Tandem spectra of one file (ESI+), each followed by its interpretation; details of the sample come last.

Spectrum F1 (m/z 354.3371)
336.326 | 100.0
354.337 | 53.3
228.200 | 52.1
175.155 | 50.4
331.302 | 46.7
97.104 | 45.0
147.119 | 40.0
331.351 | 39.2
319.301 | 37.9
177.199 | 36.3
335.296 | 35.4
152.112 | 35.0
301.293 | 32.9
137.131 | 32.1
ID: Mass differences fit H2O to 336.326, H2O + NH3 to 319.301. Best ion formula, uncertain: C22H44NO2+. This spectrum alone may not be enough to confirm it. RT = 448 s

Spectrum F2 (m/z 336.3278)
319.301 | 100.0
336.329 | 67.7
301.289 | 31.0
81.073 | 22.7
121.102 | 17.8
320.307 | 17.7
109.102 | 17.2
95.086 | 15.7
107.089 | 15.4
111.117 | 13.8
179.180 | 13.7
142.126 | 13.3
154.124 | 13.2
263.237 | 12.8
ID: Mass differences fit NH3 to 319.301, H2O + NH3 to 301.289. Fragment formulas: 319.301 C22H39O+, 301.289 C22H37+, 121.102 C9H13+, 109.102 C8H13+. Tentatively the lipid FA 22:2 amide (C22H41NO, [M+H]+). Confidence 0.57. RT = 413 s

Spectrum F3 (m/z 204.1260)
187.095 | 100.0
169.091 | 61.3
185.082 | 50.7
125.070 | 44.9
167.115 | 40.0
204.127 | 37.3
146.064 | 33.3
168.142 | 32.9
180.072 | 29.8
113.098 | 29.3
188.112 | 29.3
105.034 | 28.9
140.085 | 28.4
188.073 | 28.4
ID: Best ion formula, uncertain: C9H18NO4+. This scan alone may not settle the call. Much of the strong signal is not assigned to this ion. RT = 58 s

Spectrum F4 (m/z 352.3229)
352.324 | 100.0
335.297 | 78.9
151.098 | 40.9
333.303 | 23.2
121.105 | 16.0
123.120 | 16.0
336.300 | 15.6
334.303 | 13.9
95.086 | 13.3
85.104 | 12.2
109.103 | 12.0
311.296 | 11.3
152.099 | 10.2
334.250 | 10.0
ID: Mass differences fit NH3 to 335.297. Fragments: 335.297 C22H39O2+, 109.103 C8H13+, 95.086 C7H11+. Best ion formula, uncertain: C22H42NO2+. Confidence 0.61. RT = 423 s

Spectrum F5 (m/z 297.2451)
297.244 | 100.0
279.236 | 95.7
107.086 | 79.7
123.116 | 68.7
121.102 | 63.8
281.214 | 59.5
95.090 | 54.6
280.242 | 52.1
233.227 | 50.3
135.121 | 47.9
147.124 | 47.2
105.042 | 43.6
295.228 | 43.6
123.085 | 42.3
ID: Mass differences fit H2O to 279.236, CH2O2 + H2O to 233.227. Fragments: 281.214 C17H29O3+, 279.236 C18H31O2+, 121.102 C9H13+, 107.086 C8H11+. The ion is C18H33O3+. Much of the strong signal is not assigned to this ion. RT = 342 s

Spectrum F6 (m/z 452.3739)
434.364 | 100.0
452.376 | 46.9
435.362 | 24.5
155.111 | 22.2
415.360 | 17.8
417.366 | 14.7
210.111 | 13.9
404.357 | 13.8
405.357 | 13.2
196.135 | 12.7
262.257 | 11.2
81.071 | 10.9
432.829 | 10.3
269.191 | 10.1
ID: Mass differences fit H2O to 434.364. Best ion formula, uncertain: C27H50NO4+. This spectrum alone may not be enough to confirm it. Confidence 0.53. RT = 499 s

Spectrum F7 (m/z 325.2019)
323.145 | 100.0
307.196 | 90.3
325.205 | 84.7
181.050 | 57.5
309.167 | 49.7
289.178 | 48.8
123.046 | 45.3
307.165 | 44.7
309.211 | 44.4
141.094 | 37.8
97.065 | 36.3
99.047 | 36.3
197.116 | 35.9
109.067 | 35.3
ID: Best ion formula, uncertain: C18H29O5+. This spectrum alone may not be enough to confirm it. RT = 178 s

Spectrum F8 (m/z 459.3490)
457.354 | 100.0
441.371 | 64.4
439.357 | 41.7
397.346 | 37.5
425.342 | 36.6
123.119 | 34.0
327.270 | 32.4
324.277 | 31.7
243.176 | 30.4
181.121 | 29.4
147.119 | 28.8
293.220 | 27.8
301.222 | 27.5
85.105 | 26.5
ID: Best ion formula, uncertain: C29H47O4+. This ion alone may not settle the call. RT = 455 s

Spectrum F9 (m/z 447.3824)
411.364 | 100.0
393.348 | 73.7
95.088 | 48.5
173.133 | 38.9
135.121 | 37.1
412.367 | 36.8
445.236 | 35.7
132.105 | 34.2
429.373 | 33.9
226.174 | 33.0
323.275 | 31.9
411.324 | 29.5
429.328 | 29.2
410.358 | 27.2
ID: Mass differences fit H2O to 429.373, 2 H2O to 411.364, 3 H2O to 393.348. Small ions: 95.088 C7H11+. Candidate ion formulas, none certain: C24H51N2O5+ (54% of fragment height). RT = 453 s

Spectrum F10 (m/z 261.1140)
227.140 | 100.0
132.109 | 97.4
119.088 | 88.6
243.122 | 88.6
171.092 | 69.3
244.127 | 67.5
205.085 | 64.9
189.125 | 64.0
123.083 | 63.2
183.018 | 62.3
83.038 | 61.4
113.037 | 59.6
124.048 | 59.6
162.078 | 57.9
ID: Best ion formula, uncertain: C13H18NaO4+. This ion alone may not settle the call. Much of the strong signal is not assigned to this ion. RT = 63 s

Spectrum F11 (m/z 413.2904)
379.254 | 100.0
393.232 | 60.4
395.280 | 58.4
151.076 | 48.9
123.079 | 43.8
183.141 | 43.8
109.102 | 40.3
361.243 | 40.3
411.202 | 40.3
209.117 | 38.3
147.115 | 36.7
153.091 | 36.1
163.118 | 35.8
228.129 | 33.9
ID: Mass differences fit H2O to 395.280. Small ions: 109.102 C8H13+. RT = 215 s

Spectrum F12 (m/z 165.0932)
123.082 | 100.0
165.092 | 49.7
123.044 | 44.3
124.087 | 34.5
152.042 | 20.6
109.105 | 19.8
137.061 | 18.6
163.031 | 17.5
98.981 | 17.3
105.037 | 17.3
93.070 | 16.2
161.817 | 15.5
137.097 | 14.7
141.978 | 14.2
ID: Mass differences fit CO to 137.097, C2H4 to 137.061, C2H2O to 123.082. Best ion formula, uncertain: C10H13O2+. RT = 165 s

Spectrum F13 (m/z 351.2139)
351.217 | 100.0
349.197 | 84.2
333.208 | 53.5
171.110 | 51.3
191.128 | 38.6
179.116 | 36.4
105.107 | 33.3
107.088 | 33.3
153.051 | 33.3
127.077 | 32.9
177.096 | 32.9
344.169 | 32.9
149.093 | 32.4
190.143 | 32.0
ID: Best ion formula, uncertain: C18H32NaO5+. This ion alone may not settle the call. Much of the strong signal is not assigned to this ion. RT = 303 s

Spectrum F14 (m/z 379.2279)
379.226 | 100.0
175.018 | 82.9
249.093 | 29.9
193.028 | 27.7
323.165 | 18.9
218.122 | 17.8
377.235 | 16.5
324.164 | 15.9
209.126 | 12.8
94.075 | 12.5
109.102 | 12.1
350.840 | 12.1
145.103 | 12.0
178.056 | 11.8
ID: Mass differences fit C4H8 to 323.165. RT = 346 s

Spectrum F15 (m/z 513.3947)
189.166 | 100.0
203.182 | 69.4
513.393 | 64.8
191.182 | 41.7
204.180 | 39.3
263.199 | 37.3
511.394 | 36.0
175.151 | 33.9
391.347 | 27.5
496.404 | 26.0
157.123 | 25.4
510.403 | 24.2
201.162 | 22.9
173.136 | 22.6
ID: Main product ions: 203.182 C15H23+, 189.166 C14H21+. Best ion formula, uncertain: C33H53O4+. RT = 483 s

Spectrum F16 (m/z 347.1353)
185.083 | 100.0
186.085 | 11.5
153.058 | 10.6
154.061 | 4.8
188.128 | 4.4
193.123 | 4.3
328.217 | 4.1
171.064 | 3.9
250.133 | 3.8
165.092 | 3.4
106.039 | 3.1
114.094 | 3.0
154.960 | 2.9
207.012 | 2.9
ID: Mass differences fit C6H10O5 to 185.083. Fragments: 193.123 C12H17O2+, 185.083 C9H13O4+. Ion C15H23O9+, likely [M+H]+ of C15H22O9; structure open. Confidence 0.81. RT = 109 s

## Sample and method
Species: Homo sapiens
MS platform: maXis
Preparation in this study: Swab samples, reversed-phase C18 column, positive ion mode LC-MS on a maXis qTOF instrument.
Method: C18 column, positive mode, maXis
Material: swab, mouth
Study: Surferbiome Morocco
MassIVE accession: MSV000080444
